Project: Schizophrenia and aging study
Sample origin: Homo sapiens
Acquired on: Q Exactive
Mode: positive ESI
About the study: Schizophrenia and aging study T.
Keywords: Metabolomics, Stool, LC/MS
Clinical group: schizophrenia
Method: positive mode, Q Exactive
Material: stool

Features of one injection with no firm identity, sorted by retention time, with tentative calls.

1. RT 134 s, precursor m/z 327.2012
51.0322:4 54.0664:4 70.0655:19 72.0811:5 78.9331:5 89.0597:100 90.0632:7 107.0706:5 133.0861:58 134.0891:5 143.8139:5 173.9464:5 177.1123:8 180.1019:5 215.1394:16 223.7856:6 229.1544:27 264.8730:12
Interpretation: Fragments with one fitting formula: 133.0861 C6H13O3+, 89.0597 C4H9O2+, 70.0655 C4H8N+. Commonly read as 133.0861 (polyethylene glycol unit), 89.0597 (polyethylene glycol unit), 70.0655 (proline immonium), though other structures fit.

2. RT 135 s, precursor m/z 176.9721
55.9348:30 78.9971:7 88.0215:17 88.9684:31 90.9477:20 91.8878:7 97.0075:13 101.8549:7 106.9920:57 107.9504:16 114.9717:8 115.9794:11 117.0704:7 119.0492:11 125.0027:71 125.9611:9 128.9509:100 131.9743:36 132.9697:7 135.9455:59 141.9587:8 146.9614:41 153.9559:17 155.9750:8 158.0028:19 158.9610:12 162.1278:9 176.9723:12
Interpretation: Likely inorganic or metal-containing ion. Confidence 0.80.

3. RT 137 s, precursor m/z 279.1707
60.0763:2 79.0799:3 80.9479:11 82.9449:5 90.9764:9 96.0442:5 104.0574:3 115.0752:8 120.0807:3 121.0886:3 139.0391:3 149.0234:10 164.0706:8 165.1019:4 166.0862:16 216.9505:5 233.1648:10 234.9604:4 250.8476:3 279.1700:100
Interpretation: Assigned ions: 233.1648 C14H21N2O+, 166.0862 C9H12NO2+, 164.0706 C9H10NO2+, 149.0234 C8H5O3+. Tentative composition C15H23N2O3+. Confidence 0.68.

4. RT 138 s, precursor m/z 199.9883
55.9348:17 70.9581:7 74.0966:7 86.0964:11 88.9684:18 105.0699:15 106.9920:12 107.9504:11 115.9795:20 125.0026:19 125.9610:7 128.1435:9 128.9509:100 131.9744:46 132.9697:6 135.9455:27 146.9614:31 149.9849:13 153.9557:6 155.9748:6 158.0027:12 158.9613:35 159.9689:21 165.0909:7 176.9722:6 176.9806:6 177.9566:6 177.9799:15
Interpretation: Likely inorganic or metal-containing ion. Confidence 0.80.

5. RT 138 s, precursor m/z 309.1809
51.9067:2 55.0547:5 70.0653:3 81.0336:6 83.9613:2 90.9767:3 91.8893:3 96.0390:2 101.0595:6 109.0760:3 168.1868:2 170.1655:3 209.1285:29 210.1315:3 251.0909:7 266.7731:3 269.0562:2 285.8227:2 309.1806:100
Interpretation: Assigned ions: 209.1285 C11H17N2O2+, 109.0760 C6H9N2+, 101.0595 C5H9O2+, 81.0336 C5H5O+, 70.0653 C4H8N+, 55.0547 C4H7+. Ion C16H25N2O4+, likely [M+H]+ of C16H24N2O4; structure open. Confidence 0.79.

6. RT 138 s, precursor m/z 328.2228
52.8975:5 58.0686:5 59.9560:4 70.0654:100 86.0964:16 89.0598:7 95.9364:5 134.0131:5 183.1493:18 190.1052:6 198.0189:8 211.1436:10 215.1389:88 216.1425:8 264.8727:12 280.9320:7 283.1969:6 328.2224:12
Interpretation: Peaks explained: 215.1389 C10H19N2O3+, 183.1493 C10H19N2O+, 70.0654 C4H8N+. [M+H]+ of C16H29N3O4; a weak lead is CCC(C)C(NC(=O)C1CCCN1C(=O)C(N)C(C)C)C(=O)O or something close to it. Confidence 0.52.
Structure candidates for C16H29N3O4 [M+H]+, most likely first: Ile-Pro-Val, CCC(C)C(N)C(=O)N1CCCC1C(=O)NC(C(=O)O)C(C)C: 0.28 | Leu-Pro-Val, CC(C)CC(N)C(=O)N1CCCC1C(=O)NC(C(=O)O)C(C)C: 0.10 | CCC(C)C(NC(=O)C1CCCN1C(=O)C(N)C(C)C)C(=O)O: 0.03 | not listed: 0.59

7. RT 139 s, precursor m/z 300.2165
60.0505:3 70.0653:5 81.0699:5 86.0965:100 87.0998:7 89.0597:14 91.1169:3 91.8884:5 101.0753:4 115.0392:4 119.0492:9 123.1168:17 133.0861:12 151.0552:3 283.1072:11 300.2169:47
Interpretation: Fragments: 123.1168 C9H15+, 119.0492 C8H7O+, 86.0965 C5H12N+, 81.0699 C6H9+. Ion C16H30NO4+, likely [M+H]+ of C16H29NO4; structure open. Confidence 0.77.
Structure candidates for C16H29NO4 [M+H]+, most likely first: CCN1C(C)(C)CC(OC(=O)CCC(=O)OC)CC1(C)C: 0.31 | CCN1C(C)(C)CC(OC(=O)CCCC(=O)O)CC1(C)C (in silico): 0.10 | not listed: 0.59

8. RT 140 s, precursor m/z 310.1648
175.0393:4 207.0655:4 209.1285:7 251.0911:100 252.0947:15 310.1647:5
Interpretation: The ion is C16H24NO5+. This scan alone may not settle the call. Confidence 0.97.
Structure candidates for C16H24NO5 [M]+, most likely first: Sinapine, COc1cc(C=CC(=O)OCC[N+](C)(C)C)cc(OC)c1O: 0.48 | COc1cc(C=CC(=O)OCC[N+](C)(C)C)c(OC)cc1O: 0.04 | not listed: 0.48

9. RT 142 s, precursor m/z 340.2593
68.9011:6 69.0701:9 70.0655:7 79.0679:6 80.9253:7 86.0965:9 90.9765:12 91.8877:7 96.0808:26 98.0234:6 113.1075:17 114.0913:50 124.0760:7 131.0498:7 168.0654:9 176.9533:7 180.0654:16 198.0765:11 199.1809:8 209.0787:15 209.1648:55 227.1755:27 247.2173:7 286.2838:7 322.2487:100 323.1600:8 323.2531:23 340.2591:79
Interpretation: Fragments: 322.2487 C18H32N3O2+, 227.1755 C12H23N2O2+, 209.1648 C12H21N2O+, 114.0913 C6H12NO+. [M+H]+ of C18H33N3O3, probably O=C1CCCCCNC(=O)CCCCCNC(=O)CCCCCN1. Class: Lactams. Confidence 0.70.
Structure candidates for C18H33N3O3 [M+H]+, most likely first: O=C1CCCCCNC(=O)CCCCCNC(=O)CCCCCN1: 0.70 | not listed: 0.30

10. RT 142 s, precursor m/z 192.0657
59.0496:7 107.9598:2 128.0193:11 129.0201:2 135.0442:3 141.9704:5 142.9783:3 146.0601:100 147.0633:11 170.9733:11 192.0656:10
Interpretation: [M+H]+ of C10H9NO3; best candidate, uncertain: 5-hydroxyindole-3-acetic acid, O=C(O)Cc1c[nH]c2ccc(O)cc12. Confidence 0.54.
Structure candidates for C10H9NO3 [M+H]+, most likely first: 5-hydroxyindole-3-acetic acid, O=C(O)Cc1c[nH]c2ccc(O)cc12: 0.54 | (2-oxo-2,3-dihydro-1H-indol-3-yl)acetic acid, O=C(O)CC1C(O)=Nc2ccccc21: 0.07 | not listed: 0.39

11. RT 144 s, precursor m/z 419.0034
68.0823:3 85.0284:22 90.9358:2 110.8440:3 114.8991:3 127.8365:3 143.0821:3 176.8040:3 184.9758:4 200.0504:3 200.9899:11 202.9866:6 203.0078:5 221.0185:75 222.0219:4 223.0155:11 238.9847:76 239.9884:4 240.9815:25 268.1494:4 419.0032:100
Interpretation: Fragments: 240.9815 C11H7Cl2O2+, 238.9847 C6H10Cl2NaO4+, 221.0185 C6H11ClNaO5+, 85.0284 C4H5O2+. Likely Sucralose, OCC1OC(OC2(CCl)OC(CCl)C(O)C2O)C(O)C(O)C1Cl or a close isomer (C12H19Cl3O8, [M+Na]+). Class: Organooxygen compounds. Confidence 0.88.
Structure candidates for C12H19Cl3O8 [M+Na]+, most likely first: Sucralose, OCC1OC(OC2(CCl)OC(CCl)C(O)C2O)C(O)C(O)C1Cl: 0.88 | not listed: 0.12

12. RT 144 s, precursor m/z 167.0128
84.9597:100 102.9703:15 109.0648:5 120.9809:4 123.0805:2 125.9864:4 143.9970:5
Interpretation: Likely inorganic or metal-containing ion. Confidence 0.80.

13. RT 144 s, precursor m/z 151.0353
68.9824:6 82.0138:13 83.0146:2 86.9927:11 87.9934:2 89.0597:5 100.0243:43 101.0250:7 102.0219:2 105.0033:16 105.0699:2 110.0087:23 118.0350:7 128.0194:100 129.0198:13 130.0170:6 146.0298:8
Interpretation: Likely magnesium adduct ion: MgC5H7N2O2+. Confidence 0.79.

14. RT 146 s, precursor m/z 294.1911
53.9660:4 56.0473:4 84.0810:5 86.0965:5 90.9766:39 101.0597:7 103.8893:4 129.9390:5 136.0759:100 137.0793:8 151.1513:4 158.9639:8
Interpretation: Tentative composition C13H28NO6+. Another ion of the same compound would help confirm this. Confidence 0.84.

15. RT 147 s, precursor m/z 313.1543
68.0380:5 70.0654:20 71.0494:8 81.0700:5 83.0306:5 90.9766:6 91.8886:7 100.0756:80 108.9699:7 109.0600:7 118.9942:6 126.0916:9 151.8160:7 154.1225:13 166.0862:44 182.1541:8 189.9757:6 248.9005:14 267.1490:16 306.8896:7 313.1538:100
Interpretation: Assigned ions: 267.1490 C17H19N2O+, 166.0862 C9H12NO2+, 100.0756 C5H10NO+, 70.0654 C4H8N+. Ion C18H21N2O3+, likely [M+H]+ of C18H20N2O3; structure open. Confidence 0.85.
Structure candidates for C18H20N2O3 [M+H]+, most likely first: 2-morpholin-4-yl-N-(4-phenoxyphenyl)acetamide, O=C(CN1CCOCC1)Nc1ccc(Oc2ccccc2)cc1: 0.24 | not listed: 0.76
